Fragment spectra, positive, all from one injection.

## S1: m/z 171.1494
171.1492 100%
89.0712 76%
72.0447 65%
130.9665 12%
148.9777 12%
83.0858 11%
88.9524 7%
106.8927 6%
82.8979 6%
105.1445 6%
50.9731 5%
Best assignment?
Ion C9H19N2O+, likely [M+H]+ of C9H18N2O; structure open. Estimated probability 0.88. tR 158 s.
Ranked candidates for C9H18N2O [M+H]+: 0.27 3-Cyclohexyl-1,1-dimethylurea, CN(C)C(=O)NC1CCCCC1 | 0.73 something else
Peak assignments: 171.1492 C9H19N2O+ precursor | 89.0712 C3H9N2O+ loss of C6H10 | 83.0858 C6H11+ loss of C3H8N2O | 72.0447 C3H6NO+ loss of C6H13N

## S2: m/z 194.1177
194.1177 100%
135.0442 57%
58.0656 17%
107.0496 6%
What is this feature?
[M]+ of C11H16NO2; best candidate, uncertain: (4-carboxyphenyl)methyl-trimethylazanium, C[N+](C)(C)Cc1ccc(C(=O)O)cc1. Estimated probability 0.57. tR 159 s.
Ranked candidates for C11H16NO2 [M]+: 0.57 (4-carboxyphenyl)methyl-trimethylazanium, C[N+](C)(C)Cc1ccc(C(=O)O)cc1 | 0.06 (3-carboxyphenyl)methyl-trimethylazanium, C[N+](C)(C)Cc1cccc(C(=O)O)c1 | 0.37 something else
Peak assignments: 194.1177 C11H16NO2+ precursor | 135.0442 C8H7O2+ loss of C3H9N | 107.0496 C7H7O+ loss of C4H9NO | 58.0656 C3H8N+

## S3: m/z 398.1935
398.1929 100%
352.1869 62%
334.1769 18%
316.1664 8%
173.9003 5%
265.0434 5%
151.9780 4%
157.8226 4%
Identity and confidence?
Ranked ion formulas (unconfirmed): C18H28N3O7+ 0.17. Neutral losses: CH2O2 + H2O to 334.1769. tR 134 s.

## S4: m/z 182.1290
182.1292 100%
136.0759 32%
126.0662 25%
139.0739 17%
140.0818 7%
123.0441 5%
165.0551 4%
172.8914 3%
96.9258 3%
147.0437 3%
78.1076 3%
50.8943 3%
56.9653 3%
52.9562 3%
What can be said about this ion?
Ion formula probably C9H16N3O+. Estimated probability 0.79. tR 155 s.
Peak assignments: 182.1292 C9H16N3O+ precursor | 140.0818 C6H10N3O+ loss of C3H6 | 139.0739 C6H9N3O+• | 136.0759 C8H10NO+ loss of CH6N2 | 126.0662 C5H8N3O+ loss of C4H8

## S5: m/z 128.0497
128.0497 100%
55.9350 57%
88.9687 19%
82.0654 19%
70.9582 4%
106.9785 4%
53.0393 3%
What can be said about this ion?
The ion is C9H6N+. Another ion of the same compound would help confirm this. tR 139 s.

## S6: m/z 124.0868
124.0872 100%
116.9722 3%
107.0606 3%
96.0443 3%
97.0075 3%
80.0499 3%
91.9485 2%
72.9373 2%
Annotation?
Ion C6H10N3+, likely [M+H]+ of C6H9N3; structure open. tR 142 s.

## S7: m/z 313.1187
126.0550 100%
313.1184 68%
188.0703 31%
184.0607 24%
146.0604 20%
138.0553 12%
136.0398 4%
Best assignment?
[M+H]+ of C17H16N2O4; best candidate, uncertain: Calipyridone C, Cc1cc(O)cc(=O)n1C(Cc1c[nH]c2ccccc12)C(=O)O. Estimated probability 0.51. tR 163 s.
Ranked candidates for C17H16N2O4 [M+H]+: 0.51 Calipyridone C, Cc1cc(O)cc(=O)n1C(Cc1c[nH]c2ccccc12)C(=O)O | 0.49 something else
Peak assignments: 313.1184 C17H17N2O4+ precursor | 188.0703 C11H10NO2+ | 184.0607 C8H10NO4+ | 146.0604 C9H8NO+ | 138.0553 C7H8NO2+ | 136.0398 C7H6NO2+ | 126.0550 C6H8NO2+

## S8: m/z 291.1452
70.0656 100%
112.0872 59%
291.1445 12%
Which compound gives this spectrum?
Ion C14H19N4O3+, likely [M+H]+ of C14H18N4O3; structure open. Estimated probability 0.84. tR 141 s.
Peak assignments: 291.1445 C14H19N4O3+ precursor | 112.0872 C5H10N3+ | 70.0656 C4H8N+

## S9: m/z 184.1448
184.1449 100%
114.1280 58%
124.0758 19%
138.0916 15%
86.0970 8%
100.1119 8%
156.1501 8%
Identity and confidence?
Ion C9H18N3O+, likely [M+H]+ of C9H17N3O; structure open. Class: Carboxylic acids and derivatives. Estimated probability 0.87. tR 147 s.
Ranked candidates for C9H17N3O [M+H]+: 0.16 CCCCCC1C(=O)N=C(N)N1C (in silico) | 0.84 something else
Peak assignments: 184.1449 C9H18N3O+ precursor | 156.1501 C8H18N3+ loss of CO | 138.0916 C8H12NO+ loss of CH6N2 | 124.0758 C7H10NO+ loss of C2H8N2 | 114.1280 C7H16N+ loss of C2H2N2O | 100.1119 C6H14N+ loss of C3H4N2O | 86.0970 C5H12N+ loss of C4H6N2O

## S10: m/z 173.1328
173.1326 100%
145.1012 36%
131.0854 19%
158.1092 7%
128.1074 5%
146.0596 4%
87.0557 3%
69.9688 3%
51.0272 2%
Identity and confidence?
The ion is C13H17+. A better scan would help confirm this. Estimated probability 0.93. tR 157 s.
Ranked candidates: 0.10 1,1,6-Trimethyl-1,2-dihydronaphthalene, Cc1ccc2c(c1)C=CCC2(C)C as [M+H]+ | 0.03 4,4,7-trimethyl-2,3-dihydro-1H-naphthalen-1-ol, Cc1ccc2c(c1)C(O)CCC2(C)C as [M+H-H2O]+ | 0.87 something else
Peak assignments: 173.1326 C13H17+ precursor | 158.1092 C12H14+• | 145.1012 C11H13+ loss of C2H4 | 131.0854 C10H11+ loss of C3H6

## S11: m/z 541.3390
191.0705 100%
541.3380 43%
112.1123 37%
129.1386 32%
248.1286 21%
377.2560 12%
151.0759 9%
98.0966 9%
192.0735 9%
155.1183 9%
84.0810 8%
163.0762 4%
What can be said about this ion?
Ion C30H45N4O5+, likely [M+H]+ of C30H44N4O5; structure open. Estimated probability 0.89. tR 153 s.
Peak assignments: 541.3380 C30H45N4O5+ precursor | 377.2560 C20H33N4O3+ | 248.1286 C14H18NO3+ | 191.0705 C11H11O3+ | 163.0762 C10H11O2+ | 155.1183 C8H15N2O+ | 151.0759 C9H11O2+ | 129.1386 C7H17N2+ | 112.1123 C7H14N+ | 98.0966 C6H12N+ | 84.0810 C5H10N+

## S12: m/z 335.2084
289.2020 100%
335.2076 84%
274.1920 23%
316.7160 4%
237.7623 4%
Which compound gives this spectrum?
Ranked ion formulas (unconfirmed): C17H27N4O3+ 0.47. tR 138 s.

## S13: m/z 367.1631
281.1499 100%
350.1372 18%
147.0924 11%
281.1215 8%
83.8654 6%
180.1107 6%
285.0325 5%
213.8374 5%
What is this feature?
Ranked ion formulas (unconfirmed): C19H24N2NaO4+ 0.46. Neutral losses: NH3 to 350.1372. Small ions: 147.0924 C9H11N2+. tR 135 s.

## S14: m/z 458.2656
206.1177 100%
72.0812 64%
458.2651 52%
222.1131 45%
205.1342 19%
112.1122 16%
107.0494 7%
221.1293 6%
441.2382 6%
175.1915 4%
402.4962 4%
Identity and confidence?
Ion C25H36N3O5+, likely [M+H]+ of C25H35N3O5; structure open. Class: Phenols. A better scan would help confirm this. Estimated probability 0.90. tR 154 s.
Ranked candidates for C25H35N3O5 [M+H]+: 0.09 NCCCCN(CCCNC(=O)CCc1ccc(O)cc1)C(=O)CCc1ccc(O)c(O)c1 (in silico) | 0.05 NCCCCN(CCCNC(=O)CCc1ccc(O)c(O)c1)C(=O)CCc1ccc(O)cc1 (in silico) | 0.86 something else
Peak assignments: 458.2651 C25H36N3O5+ precursor | 441.2382 C25H33N2O5+ loss of NH3 | 222.1131 C12H16NO3+ | 221.1293 C12H17N2O2+ | 206.1177 C12H16NO2+ | 205.1342 C12H17N2O+ | 112.1122 C7H14N+ | 107.0494 C7H7O+ | 72.0812 C4H10N+

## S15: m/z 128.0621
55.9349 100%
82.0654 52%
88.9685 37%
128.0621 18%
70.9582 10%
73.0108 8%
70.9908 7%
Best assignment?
Reads as inorganic or metal-containing ion. A better scan would help confirm this. Estimated probability 0.78. tR 157 s.

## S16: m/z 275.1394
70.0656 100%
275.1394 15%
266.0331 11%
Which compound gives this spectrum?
Ion C15H19N2O3+, likely [M+H]+ of C15H18N2O3; structure open. Estimated probability 0.82. tR 139 s.
Ranked candidates for C15H18N2O3 [M+H]+: 0.08 O=C(NC1(C(=O)O)CC1c1ccccc1)C1CCCN1 (in silico) | 0.04 O=C(O)C1Cc2ccccc2CN1C(=O)C1CCCN1 | 0.88 something else
Peak assignments: 275.1394 C15H19N2O3+ precursor | 70.0656 C4H8N+

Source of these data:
Sample origin: Mus musculus
Mass spectrometer: Q Exactive
Time: day 62
Material: feces
Method: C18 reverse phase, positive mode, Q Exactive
Treatment: vehicle (borate-buffered saline)
Setting: normal light:dark cycle
Social defeat: SD
Strain: C57BL/6N
Latitude and longitude as deposited: 40.10 N, 107.25 W
Data set: ONR Primary - Stool
Tags: GNPS, stool, sleep, metabolomics
